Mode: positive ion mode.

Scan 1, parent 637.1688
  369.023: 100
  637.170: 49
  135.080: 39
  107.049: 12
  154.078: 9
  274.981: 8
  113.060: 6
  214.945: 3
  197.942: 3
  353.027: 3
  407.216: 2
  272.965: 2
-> By mass alone: 135.080 C9H11O+, 113.060 C6H9O2+, 107.049 C7H7O+. RT 4.6 min.

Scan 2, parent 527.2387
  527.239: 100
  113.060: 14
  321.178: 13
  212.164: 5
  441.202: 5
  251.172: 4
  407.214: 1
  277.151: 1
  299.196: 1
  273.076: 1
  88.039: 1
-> Formula candidates: C28H35N2O8+ 0.30. By mass alone: 88.039 C3H6NO2+. RT 4.6 min.

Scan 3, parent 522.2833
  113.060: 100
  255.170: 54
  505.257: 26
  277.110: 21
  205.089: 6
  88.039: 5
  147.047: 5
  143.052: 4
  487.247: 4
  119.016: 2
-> Formula candidates: C23H44N3O8S+ 0.56. If C23H44N3O8S+: assigned ions: 505.257 C23H41N2O8S+, 277.110 C12H21O5S+, 255.170 C13H23N2O3+, 205.089 C9H17O3S+, 147.047 C6H11O2S+, 143.052 C7H11OS+, 113.060 C6H9O2+, 88.039 C3H6NO2+. Precursor loses NH3 to 505.257. RT 4.6 min.

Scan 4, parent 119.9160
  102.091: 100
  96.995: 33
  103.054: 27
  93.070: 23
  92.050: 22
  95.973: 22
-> No confident match or formula. RT 4.8 min.

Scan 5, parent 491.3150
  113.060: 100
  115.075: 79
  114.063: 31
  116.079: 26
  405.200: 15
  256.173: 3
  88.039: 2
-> By mass alone: 115.075 C6H11O2+, 113.060 C6H9O2+. RT 4.9 min.

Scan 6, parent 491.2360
  113.060: 100 [C6H9O2+]
  491.236: 56 [C23H36N2NaO8+ (precursor)]
  115.075: 46 [C6H11O2+]
  114.063: 33
  405.199: 20 [C19H30N2NaO6+ loss of C4H6O2]
  116.079: 15
  115.064: 6
  319.162: 3
  447.247: 3
  317.183: 2
-> Tentative composition C23H36N2NaO8+. Estimated probability 0.66. RT 4.9 min.

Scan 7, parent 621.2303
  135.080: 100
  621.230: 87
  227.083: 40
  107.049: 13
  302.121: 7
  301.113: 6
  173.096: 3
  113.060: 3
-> Formula candidates: C27H42O14P+ 0.26; C32H38NaO11+ 0.14. By mass alone: 107.049 C7H7O+. RT 4.9 min.

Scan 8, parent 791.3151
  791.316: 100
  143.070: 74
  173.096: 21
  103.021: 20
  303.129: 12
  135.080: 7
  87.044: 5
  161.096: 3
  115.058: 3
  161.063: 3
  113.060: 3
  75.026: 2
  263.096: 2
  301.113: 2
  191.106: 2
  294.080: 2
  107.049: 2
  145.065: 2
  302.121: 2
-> By mass alone: 143.070 C7H11O3+, 135.080 C9H11O+, 87.044 C4H7O2+. RT 4.9 min.

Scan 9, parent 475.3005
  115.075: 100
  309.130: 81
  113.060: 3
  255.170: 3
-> Formula candidates: C23H43N2O8+ 0.50. By mass alone: 115.075 C6H11O2+. RT 4.9 min.

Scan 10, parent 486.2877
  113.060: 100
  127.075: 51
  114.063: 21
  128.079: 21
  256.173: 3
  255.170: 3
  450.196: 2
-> By mass alone: 127.075 C7H11O2+, 113.060 C6H9O2+. RT 4.9 min.

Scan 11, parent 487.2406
  487.241: 100 [C24H36N2NaO7+ (precursor)]
  401.204: 40 [C20H30N2NaO5+ loss of C4H6O2]
  113.060: 17 [C6H9O2+]
  277.152: 13 [C13H22N2NaO3+]
  399.225: 4 [C21H32N2NaO4+ loss of C3H4O3]
  255.170: 2 [C13H23N2O3+]
  363.189: 2 [C17H28N2NaO5+]
  127.075: 2 [C7H11O2+]
  443.251: 2 [C23H36N2NaO5+ loss of CO2]
  115.075: 2 [C6H11O2+]
  319.199: 1
  379.223: 1
  88.039: 1
-> Tentative composition C24H36N2NaO7+. Estimated probability 0.69. RT 4.9 min.

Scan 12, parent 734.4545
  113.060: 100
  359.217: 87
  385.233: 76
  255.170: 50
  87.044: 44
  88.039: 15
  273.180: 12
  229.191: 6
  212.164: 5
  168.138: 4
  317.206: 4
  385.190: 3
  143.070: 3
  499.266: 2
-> By mass alone: 113.060 C6H9O2+, 88.039 C3H6NO2+, 87.044 C4H7O2+. RT 4.9 min.

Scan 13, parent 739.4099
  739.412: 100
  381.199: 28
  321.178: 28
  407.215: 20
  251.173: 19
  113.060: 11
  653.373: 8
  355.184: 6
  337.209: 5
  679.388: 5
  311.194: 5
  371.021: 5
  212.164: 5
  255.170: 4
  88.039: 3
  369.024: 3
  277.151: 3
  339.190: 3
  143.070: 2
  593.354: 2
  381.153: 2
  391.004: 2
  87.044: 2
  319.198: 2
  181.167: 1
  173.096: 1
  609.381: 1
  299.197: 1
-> Precursor loses C2H4O2 to 679.388. By mass alone: 143.070 C7H11O3+, 113.060 C6H9O2+, 88.039 C3H6NO2+, 87.044 C4H7O2+. RT 4.9 min.

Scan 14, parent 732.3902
  113.059: 100 [C6H9O2+]
  357.154: 14 [C17H25O8+]
  255.170: 13
  385.233: 13 [C22H34NaO4+]
  111.044: 6 [C6H7O2+]
  88.039: 3
-> Tentative composition C37H59NNaO12+. Another ion of the same compound would help confirm this. Estimated probability 0.72. RT 5.0 min.

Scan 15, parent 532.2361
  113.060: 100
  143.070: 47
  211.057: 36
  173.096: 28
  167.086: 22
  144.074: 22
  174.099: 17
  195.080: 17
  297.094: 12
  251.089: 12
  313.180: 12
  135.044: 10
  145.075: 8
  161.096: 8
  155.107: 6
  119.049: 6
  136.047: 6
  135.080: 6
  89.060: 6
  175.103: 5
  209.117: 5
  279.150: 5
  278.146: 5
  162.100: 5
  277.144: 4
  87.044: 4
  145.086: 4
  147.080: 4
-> By mass alone: 155.107 C9H15O2+, 143.070 C7H11O3+, 135.080 C9H11O+, 113.060 C6H9O2+, 89.060 C4H9O2+. RT 5.4 min.

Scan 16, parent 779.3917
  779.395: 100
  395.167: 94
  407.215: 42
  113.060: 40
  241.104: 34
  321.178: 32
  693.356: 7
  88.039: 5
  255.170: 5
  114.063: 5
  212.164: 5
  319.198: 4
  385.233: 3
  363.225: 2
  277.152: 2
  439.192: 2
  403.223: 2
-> By mass alone: 113.060 C6H9O2+, 88.039 C3H6NO2+. RT 5.5 min.

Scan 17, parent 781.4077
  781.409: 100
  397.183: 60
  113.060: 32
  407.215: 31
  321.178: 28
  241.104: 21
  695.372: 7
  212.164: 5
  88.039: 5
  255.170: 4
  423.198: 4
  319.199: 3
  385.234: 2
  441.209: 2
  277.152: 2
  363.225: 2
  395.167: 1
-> By mass alone: 113.060 C6H9O2+, 88.039 C3H6NO2+. RT 5.5 min.

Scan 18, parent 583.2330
  113.060: 100 [C6H9O2+]
  583.231: 38 [C30H40NaO8S+ (precursor)]
  225.007: 23 [C6H9O7S+]
  255.170: 7
  114.068: 4
  175.111: 4
  176.115: 2
-> Ion C30H40NaO8S+, likely [M+Na]+ of C30H40O8S; structure open. Class: Benzene and substituted derivatives. Another ion of the same compound would help confirm this. Estimated probability 0.80. RT 5.5 min.

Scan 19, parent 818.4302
  113.059: 100 [C6H9O2+]
  143.070: 33 [C7H11O3+]
  173.096: 32 [C12H13O+]
  209.117: 11 [C12H17O3+]
  135.080: 8 [C9H11O+]
  191.106: 7 [C12H15O2+]
  129.091: 6 [C7H13O2+]
  277.143: 5 [C16H21O4+]
  259.132: 4
  305.153: 3
  83.085: 2
  341.174: 2
-> Ion C43H64NO14+, likely [M+NH4]+ of C43H60O14; structure open. Class: Benzene and substituted derivatives. Estimated probability 0.89. RT 5.7 min.

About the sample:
Organism or sample type: Homo sapiens
Instrument: Q Exactive
Preparation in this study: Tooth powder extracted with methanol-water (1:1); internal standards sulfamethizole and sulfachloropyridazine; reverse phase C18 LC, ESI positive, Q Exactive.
Extract: methanol-water (1:1)
Method: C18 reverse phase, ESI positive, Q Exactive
Clinical group: no disease reported
Material: tooth powder
Study: phase2 1000 teeth
MassIVE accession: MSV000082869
